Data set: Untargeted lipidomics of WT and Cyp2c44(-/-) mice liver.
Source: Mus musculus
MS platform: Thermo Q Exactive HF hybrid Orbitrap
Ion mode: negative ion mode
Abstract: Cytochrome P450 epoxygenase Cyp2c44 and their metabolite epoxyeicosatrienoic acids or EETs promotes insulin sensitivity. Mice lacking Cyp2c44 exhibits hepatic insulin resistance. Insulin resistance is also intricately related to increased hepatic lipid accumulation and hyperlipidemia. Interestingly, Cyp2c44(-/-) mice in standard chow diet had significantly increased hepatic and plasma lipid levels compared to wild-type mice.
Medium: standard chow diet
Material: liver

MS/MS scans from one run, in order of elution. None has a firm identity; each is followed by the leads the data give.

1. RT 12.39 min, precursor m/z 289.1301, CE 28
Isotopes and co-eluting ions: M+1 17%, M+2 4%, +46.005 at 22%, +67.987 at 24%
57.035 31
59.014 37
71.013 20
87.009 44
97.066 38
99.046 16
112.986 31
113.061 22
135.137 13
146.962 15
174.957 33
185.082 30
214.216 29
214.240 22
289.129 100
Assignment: Likely magnesium adduct ion: MgC12H24NO3Cl-. (p = 0.54)

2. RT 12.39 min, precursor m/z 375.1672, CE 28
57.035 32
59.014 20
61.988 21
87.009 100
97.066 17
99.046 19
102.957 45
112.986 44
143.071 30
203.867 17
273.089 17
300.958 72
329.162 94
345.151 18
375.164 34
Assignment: Tentative composition C17H27O9-. A better scan would help confirm this. (p = 0.81) The spectrum may be mixed.
Peak formulas, by exact mass: 57.035 C3H5O- | 59.014 C2H3O2- | 87.009 C3H3O3- | 97.066 C6H9O- | 99.046 C5H7O2- | 143.071 C7H11O3- | 329.162 C16H25O7- | 375.164 precursor

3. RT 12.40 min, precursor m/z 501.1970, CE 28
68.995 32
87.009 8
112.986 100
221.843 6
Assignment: Tentative composition C21H32F3O10-. This ion alone may not settle the call. (p = 0.67) The spectrum may be mixed.
Peak formulas, by exact mass: 68.995 CF3- | 87.009 C3H3O3- | 112.986 C2F3O2-

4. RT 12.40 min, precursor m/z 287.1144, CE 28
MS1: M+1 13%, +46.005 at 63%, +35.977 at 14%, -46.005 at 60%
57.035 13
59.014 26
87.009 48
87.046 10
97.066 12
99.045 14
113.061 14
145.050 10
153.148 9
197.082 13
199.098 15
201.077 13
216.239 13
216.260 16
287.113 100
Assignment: Tentative composition C13H19O7-. A better scan would help confirm this. (p = 0.72).
Peak formulas, by exact mass: 57.035 C3H5O- | 59.014 C2H3O2- | 87.009 C3H3O3- | 87.046 C4H7O2- | 97.066 C6H9O- | 99.045 C5H7O2- | 113.061 C6H9O2- | 145.050 C6H9O4- | 197.082 C10H13O4- | 199.098 C10H15O4- | 201.077 C9H13O5- | 287.113 precursor

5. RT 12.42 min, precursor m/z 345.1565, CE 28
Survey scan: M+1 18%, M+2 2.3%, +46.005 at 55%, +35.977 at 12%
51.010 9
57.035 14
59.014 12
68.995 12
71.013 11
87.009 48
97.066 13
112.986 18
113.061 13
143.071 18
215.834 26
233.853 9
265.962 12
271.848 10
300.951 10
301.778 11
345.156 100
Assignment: Tentative composition C16H25O8-. A better scan would help confirm this. (p = 0.78).
Peak formulas, by exact mass: 57.035 C3H5O- | 59.014 C2H3O2- | 71.013 C3H3O2- | 87.009 C3H3O3- | 97.066 C6H9O- | 113.061 C6H9O2- | 143.071 C7H11O3- | 345.156 precursor

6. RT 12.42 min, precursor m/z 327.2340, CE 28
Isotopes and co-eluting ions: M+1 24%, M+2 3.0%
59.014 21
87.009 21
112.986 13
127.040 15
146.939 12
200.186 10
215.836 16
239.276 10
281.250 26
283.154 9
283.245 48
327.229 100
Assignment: Precursor loses CO2 to 283.245. Small ions: 127.040 C6H7O3-, 87.009 C3H3O3-, 59.014 C2H3O2-.

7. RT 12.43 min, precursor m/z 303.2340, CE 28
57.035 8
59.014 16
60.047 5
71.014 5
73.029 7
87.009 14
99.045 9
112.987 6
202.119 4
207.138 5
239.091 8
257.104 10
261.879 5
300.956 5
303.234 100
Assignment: The ion is C20H31O2-. A better scan would help confirm this. The spectrum may be mixed.

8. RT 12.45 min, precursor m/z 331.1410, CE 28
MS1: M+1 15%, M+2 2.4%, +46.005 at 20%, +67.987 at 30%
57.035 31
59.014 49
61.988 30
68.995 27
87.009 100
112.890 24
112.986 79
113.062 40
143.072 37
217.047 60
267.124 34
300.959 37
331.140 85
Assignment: Precursor loses CH2O2 + H2O to 267.124. Small ions: 143.072 C7H11O3-, 113.062 C6H9O2-, 87.009 C3H3O3-, 59.014 C2H3O2-, 57.035 C3H5O-.

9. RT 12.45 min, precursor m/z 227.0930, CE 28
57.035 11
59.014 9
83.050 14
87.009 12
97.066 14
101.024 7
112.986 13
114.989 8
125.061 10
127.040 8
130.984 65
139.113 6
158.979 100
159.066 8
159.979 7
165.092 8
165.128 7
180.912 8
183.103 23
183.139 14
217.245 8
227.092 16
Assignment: Tentative composition C11H15O5-. Some main peaks are unassigned, so the spectrum may be mixed. The spectrum may be mixed.

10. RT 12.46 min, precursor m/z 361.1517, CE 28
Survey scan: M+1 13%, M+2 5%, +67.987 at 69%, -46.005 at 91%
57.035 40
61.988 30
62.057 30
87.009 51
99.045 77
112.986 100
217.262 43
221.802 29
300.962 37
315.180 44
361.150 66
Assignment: Tentative composition C16H25O9-. This ion alone may not settle the call. Some main peaks are unassigned, so the spectrum may be mixed.

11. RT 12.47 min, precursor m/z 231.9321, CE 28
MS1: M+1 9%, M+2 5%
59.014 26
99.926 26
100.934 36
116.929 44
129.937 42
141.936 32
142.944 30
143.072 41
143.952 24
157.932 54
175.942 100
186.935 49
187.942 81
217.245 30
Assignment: Likely inorganic or metal-containing ion. (p = 0.80)

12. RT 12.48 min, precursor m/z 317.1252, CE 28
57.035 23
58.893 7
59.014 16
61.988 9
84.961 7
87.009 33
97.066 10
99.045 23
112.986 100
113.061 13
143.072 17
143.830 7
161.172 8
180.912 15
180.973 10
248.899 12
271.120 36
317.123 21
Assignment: The ion is C14H21O8-. This ion alone may not settle the call. (p = 0.97) The spectrum may be mixed.
Peak formulas, by exact mass: 57.035 C3H5O- | 59.014 C2H3O2- | 87.009 C3H3O3- | 97.066 C6H9O- | 99.045 C5H7O2- | 113.061 C6H9O2- | 143.072 C7H11O3- | 271.120 C13H19O6- | 317.123 precursor

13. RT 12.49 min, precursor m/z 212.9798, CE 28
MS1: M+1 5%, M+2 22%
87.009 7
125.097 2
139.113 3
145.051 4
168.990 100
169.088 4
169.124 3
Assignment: [M-H]- of C4HF7O2; best candidate, uncertain: PFBA, O=C(O)C(F)(F)C(F)(F)C(F)(F)F. Likely class: Alkyl halides. (p = 0.57).
Candidates for C4HF7O2 [M-H]-, with the chance of each: PFBA, O=C(O)C(F)(F)C(F)(F)C(F)(F)F (0.57) | not listed (0.43)
Peak formulas, by exact mass: 168.990 C3F7-

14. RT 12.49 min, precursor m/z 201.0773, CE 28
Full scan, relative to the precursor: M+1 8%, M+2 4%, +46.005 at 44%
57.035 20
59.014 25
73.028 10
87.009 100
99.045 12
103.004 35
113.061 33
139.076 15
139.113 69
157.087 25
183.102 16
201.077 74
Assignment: Tentative composition C9H13O5-. A better scan would help confirm this. (p = 0.83).
Peak formulas, by exact mass: 57.035 C3H5O- | 59.014 C2H3O2- | 87.009 C3H3O3- | 99.045 C5H7O2- | 103.004 C3H3O4- | 113.061 C6H9O2- | 139.076 C8H11O2- | 157.087 C8H13O3- | 201.077 precursor

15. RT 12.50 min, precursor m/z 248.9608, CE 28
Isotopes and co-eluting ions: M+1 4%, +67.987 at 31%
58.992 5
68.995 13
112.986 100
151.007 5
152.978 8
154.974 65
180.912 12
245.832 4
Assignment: Likely inorganic or metal-containing ion. (p = 0.80)

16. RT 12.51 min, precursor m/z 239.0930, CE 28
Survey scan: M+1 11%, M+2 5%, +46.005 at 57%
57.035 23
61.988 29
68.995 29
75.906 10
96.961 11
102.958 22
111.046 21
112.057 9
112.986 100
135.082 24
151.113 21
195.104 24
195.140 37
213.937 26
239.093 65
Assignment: The ion is C12H15O5-. A better scan would help confirm this. Some main peaks are unassigned, so the spectrum may be mixed.

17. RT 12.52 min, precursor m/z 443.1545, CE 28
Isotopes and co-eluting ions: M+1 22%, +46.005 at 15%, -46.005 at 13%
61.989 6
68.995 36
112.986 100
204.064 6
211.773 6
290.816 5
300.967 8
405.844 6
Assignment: Tentative composition C18H28NaO11-. This ion alone may not settle the call. (p = 0.56).
Peak formulas, by exact mass: 68.995 CH2NaO2- | 112.986 C2H2NaO4-

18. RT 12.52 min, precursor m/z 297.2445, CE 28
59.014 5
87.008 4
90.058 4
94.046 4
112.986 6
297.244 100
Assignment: Tentative composition C18H33O3-. The spectrum may be mixed.

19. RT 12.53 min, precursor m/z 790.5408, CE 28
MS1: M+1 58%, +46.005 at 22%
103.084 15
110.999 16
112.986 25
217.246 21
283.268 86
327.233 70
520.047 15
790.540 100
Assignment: Tentative composition C45H77NO8P-.

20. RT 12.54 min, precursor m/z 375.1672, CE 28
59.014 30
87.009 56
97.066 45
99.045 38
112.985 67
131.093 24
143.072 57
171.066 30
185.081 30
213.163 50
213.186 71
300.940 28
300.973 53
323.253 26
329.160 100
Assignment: Tentative composition C17H27O9-. A better scan would help confirm this. (p = 0.81) The spectrum may be mixed.
Peak formulas, by exact mass: 59.014 C2H3O2- | 87.009 C3H3O3- | 97.066 C6H9O- | 99.045 C5H7O2- | 143.072 C7H11O3- | 171.066 C8H11O4- | 185.081 C9H13O4- | 213.186 C13H25O2- | 329.160 C16H25O7-

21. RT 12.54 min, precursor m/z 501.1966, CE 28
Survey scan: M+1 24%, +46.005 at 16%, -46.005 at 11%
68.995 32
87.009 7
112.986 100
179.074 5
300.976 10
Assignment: Tentative composition C21H32F3O10-. This ion alone may not settle the call. (p = 0.71).
Peak formulas, by exact mass: 68.995 CF3- | 87.009 C3H3O3- | 112.986 C2F3O2-

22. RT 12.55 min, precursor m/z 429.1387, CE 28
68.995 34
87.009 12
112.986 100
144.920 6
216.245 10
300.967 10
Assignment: Tentative composition C17H24F3O9-. This ion alone may not settle the call. (p = 0.76) The spectrum may be mixed.
Peak formulas, by exact mass: 68.995 CF3- | 87.009 C3H3O3- | 112.986 C2F3O2-
